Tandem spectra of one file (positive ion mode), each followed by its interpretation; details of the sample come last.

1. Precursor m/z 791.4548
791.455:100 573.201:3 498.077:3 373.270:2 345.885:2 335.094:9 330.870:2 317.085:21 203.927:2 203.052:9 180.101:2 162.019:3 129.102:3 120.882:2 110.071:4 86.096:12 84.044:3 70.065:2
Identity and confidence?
Fragments with one fitting formula: 86.096 C5H12N+, 84.044 C4H6NO+, 70.065 C4H8N+. Formula: undetermined. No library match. It comes off at 248 s.

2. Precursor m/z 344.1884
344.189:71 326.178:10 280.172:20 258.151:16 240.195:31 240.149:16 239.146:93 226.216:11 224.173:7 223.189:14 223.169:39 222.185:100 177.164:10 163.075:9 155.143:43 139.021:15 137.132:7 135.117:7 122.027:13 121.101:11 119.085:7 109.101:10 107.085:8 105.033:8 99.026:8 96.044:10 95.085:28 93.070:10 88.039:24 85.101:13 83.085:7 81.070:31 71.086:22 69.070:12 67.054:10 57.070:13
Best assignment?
Neutral losses: H2O to 326.178, CH2O2 + H2O to 280.172. Fragment formulas: 239.146 C14H23OS+, 223.169 C14H23O2+, 222.185 C14H24NO+, 155.143 C10H19O+. Ion C17H30NO4S+, likely [M+H]+ of C17H29NO4S; structure open. Likely class: Carboxylic acids and derivatives. Estimated probability 0.78. It comes off at 249 s.

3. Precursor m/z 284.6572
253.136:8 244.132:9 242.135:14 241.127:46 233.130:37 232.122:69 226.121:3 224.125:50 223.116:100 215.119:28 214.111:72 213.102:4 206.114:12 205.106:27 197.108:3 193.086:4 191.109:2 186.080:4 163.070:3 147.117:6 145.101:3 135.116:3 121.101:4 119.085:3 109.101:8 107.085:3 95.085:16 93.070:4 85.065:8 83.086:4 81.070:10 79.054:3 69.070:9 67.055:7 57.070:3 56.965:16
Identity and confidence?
Fragments with one fitting formula: 81.070 C6H9+, 69.070 C5H9+, 67.055 C5H7+. Formula: undetermined. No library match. It comes off at 250 s.

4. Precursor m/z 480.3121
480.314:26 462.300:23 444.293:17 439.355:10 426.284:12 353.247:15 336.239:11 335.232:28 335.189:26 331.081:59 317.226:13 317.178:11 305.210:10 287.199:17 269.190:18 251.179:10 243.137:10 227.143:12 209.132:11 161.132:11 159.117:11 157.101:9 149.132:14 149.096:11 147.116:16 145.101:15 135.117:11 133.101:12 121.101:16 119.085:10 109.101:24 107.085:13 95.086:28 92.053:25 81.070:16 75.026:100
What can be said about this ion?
Neutral losses: H2O to 462.300, 2 H2O to 444.293. Main product ions: 95.086 C7H11+, 75.026 C3H7S+. Ion C27H46NO4S+, likely [M+H]+ of C27H45NO4S; structure open. Likely class: Steroids and steroid derivatives. Estimated probability 0.87. It comes off at 251 s.
Chance of each structure for C27H45NO4S [M+H]+: CSCCNC(=O)CCC(C)C1CCC2C3C(O)CC4CC(O)CCC4(C)C3CC(=O)C12C (in silico) 14%; something else 86%

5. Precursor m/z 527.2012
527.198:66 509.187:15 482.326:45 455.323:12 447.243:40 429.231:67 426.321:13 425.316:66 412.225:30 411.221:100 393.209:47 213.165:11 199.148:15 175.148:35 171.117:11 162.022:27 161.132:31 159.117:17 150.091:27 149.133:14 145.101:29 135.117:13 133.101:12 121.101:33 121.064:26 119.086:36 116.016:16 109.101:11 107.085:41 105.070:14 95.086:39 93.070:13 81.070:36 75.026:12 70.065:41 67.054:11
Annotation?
Neutral losses: SO3 to 447.243. Fragments with one fitting formula: 161.132 C12H17+, 145.101 C11H13+, 121.101 C9H13+, 119.086 C9H11+, 107.085 C8H11+, 95.086 C7H11+, 81.070 C6H9+, 70.065 C4H8N+. Formula: undetermined. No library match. It comes off at 251 s.

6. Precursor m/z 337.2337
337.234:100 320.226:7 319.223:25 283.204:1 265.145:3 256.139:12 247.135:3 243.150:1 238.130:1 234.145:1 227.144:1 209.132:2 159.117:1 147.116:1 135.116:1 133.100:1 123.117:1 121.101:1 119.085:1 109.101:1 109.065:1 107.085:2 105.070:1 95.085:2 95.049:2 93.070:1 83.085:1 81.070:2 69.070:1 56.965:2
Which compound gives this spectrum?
Neutral losses: H2O to 319.223. Peaks explained: 319.223 C18H32NaO3+, 95.085 C7H11+, 81.070 C6H9+. Probably FA 18:1;O2, C18H34O4, as [M+Na]+. Estimated probability 0.74. It comes off at 252 s.

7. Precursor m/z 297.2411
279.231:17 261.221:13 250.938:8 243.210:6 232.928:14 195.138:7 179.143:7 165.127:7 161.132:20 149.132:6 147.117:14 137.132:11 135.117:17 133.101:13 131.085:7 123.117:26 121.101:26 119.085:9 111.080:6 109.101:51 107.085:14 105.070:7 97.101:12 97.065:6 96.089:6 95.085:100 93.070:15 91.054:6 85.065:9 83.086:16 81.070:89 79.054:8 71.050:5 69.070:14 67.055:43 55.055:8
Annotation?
Neutral losses: H2O to 279.231, 2 H2O to 261.221. Fragments: 109.101 C8H13+, 95.085 C7H11+, 81.070 C6H9+, 67.055 C5H7+. A weak lead: FA 18:1;O2, C18H34O4, [M+H-H2O]+. Estimated probability 0.55. It comes off at 252 s.

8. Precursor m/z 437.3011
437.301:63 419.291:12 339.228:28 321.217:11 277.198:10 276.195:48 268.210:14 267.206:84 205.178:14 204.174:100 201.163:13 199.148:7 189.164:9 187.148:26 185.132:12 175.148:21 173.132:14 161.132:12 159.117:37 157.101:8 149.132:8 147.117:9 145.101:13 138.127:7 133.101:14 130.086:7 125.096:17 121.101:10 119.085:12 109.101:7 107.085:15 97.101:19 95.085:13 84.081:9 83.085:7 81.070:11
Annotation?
Neutral losses: H2O to 419.291. Ion formula probably C24H41N2O5+. This scan alone may not settle the call. Estimated probability 0.87. It comes off at 256 s.

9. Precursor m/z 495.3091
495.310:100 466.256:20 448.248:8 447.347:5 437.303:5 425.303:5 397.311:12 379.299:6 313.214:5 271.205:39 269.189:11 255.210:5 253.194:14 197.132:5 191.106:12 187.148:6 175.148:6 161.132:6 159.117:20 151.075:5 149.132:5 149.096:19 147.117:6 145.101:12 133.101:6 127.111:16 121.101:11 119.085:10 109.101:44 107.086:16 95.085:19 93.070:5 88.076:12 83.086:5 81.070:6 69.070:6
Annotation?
Fragment formulas: 159.117 C12H15+, 149.096 C10H13O+, 127.111 C8H15O+, 109.101 C8H13+, 107.086 C8H11+, 95.085 C7H11+. Ion formula probably C29H44NaO5+. Estimated probability 0.74. It comes off at 256 s.

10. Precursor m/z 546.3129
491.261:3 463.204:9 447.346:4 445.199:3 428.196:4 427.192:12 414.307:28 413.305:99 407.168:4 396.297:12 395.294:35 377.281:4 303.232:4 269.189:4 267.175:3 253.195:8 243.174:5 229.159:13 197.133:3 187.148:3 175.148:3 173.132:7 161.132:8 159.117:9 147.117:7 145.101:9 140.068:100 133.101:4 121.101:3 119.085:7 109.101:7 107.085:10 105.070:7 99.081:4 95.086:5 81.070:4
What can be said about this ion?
Ion formula probably C27H48NO8S+. It comes off at 256 s.

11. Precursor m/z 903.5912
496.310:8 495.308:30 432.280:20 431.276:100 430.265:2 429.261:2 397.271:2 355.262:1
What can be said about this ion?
Ion formula probably C50H83N2O12+. Another ion of the same compound would help confirm this. Estimated probability 0.68. It comes off at 257 s.

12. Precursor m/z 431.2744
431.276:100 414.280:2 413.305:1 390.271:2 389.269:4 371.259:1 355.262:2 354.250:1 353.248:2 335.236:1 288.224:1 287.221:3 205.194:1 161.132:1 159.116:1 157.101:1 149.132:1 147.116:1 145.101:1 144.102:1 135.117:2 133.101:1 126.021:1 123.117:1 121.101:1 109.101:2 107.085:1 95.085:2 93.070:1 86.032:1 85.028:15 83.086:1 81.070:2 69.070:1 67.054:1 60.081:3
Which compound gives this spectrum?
[M+Na]+ of C24H40O5; a weak lead is Muricholic acid, CC(CCC(=O)O)C1CCC2C3C(O)C(O)C4CC(O)CCC4(C)C3CCC12C or something close to it. This scan alone may not settle the call. Estimated probability 0.53. It comes off at 257 s.
Chance of each structure for C24H40O5 [M+Na]+: Muricholic acid, CC(CCC(=O)O)C1CCC2C3C(O)C(O)C4CC(O)CCC4(C)C3CCC12C 9%; 3alpha,11beta,12beta-Trihydroxy-5beta-cholan-24-oic Acid, CC(CCC(=O)O)C1CCC2C3CCC4CC(O)CCC4(C)C3C(O)C(O)C12C 5%; 1,3,12-Trihydroxycholan-24-oic acid, CC(CCC(=O)O)C1CCC2C3CCC4CC(O)CC(O)C4(C)C3CC(O)C12C 4%; something else 82%

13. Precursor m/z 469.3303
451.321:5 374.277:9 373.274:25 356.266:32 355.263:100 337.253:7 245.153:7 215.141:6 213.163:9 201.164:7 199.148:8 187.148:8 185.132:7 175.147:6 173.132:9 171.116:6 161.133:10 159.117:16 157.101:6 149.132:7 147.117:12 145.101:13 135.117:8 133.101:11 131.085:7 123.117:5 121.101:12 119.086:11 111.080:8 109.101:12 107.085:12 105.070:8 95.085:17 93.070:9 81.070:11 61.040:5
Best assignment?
Main product ions: 373.274 C24H37O3+, 355.263 C24H35O2+. Ion formula probably C30H45O4+. Likely class: Steroids and steroid derivatives. Estimated probability 0.70. It comes off at 259 s.

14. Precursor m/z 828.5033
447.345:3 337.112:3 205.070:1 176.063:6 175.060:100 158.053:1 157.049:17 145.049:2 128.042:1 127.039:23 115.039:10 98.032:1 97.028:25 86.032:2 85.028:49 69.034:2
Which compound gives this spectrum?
Fragment formulas: 175.060 C7H11O5+, 157.049 C7H9O4+, 127.039 C6H7O3+, 115.039 C5H7O3+, 97.028 C5H5O2+, 85.028 C4H5O2+. Ion C43H74NO14+, likely [M+NH4]+ of C43H70O14; structure open. Estimated probability 0.88. It comes off at 261 s.

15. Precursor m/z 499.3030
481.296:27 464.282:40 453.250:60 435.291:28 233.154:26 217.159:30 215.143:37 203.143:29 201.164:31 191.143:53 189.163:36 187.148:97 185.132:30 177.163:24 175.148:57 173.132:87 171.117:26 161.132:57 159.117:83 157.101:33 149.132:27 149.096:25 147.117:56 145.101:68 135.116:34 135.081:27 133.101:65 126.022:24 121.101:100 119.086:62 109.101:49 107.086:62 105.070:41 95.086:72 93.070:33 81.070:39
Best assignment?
Fragments with one fitting formula: 173.132 C13H17+, 159.117 C12H15+, 145.101 C11H13+, 133.101 C10H13+, 121.101 C9H13+, 119.086 C9H11+, 107.086 C8H11+, 95.086 C7H11+. Ranked ion formulas (unconfirmed): C25H43N2O8+ (score 0.14, explains 96%). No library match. It comes off at 261 s.

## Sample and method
Sample origin: Mus musculus
MS platform: Q Exactive
Strain: C57BL/6N
Material: feces
Method: C18 UHPLC, Q Exactive, positive mode
Project: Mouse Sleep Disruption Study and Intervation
